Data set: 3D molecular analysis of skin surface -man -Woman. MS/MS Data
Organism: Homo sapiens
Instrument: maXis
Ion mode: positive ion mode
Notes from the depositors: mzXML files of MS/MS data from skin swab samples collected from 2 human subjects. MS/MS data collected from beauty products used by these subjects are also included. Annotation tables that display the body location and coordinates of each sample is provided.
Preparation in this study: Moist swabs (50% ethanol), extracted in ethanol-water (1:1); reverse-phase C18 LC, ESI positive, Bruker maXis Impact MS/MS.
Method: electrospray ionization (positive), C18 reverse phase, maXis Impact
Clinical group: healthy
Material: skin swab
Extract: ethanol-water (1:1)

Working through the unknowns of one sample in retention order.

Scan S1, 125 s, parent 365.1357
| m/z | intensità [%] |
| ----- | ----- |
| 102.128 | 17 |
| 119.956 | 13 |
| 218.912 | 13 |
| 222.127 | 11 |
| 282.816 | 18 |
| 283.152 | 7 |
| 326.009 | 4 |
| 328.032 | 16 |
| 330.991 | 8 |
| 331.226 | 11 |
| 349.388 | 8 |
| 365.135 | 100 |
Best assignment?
Tentative composition C20H22NaO5+. Another ion of the same compound would help confirm this.

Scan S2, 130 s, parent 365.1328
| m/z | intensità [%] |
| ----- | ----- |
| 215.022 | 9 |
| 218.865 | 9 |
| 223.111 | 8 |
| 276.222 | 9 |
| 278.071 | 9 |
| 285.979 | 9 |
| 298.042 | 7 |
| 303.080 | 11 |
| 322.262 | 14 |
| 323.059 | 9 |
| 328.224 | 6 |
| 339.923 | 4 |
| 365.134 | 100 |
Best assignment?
Tentative composition C20H22NaO5+. Another ion of the same compound would help confirm this.

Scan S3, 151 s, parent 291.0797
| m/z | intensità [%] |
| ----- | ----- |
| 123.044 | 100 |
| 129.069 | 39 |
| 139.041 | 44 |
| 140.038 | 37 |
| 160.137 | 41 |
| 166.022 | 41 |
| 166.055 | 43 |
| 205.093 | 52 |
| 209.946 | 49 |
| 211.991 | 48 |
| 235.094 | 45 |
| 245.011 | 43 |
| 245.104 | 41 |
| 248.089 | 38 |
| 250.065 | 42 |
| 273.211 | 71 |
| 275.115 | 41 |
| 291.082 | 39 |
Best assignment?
Tentative composition C14H15N2O3S+.

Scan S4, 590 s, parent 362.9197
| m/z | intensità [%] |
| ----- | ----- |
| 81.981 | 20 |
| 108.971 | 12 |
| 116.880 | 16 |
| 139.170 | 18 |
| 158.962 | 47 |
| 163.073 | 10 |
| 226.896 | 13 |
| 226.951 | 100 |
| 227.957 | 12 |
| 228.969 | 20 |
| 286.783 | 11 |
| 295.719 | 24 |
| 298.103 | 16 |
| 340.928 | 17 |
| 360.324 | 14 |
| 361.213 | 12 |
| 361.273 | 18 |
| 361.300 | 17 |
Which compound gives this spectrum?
Reads as inorganic or metal-containing ion.

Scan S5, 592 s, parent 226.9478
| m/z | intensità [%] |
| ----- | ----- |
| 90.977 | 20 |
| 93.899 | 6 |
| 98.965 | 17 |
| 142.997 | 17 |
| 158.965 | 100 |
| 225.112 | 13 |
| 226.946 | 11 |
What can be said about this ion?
Reads as inorganic or metal-containing ion.

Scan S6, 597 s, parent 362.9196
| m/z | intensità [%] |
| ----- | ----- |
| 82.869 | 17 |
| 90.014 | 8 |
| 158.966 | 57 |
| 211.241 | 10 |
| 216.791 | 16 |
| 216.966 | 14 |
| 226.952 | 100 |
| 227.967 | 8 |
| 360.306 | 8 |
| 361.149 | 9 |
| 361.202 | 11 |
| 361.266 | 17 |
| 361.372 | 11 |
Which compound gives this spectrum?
Reads as inorganic or metal-containing ion.
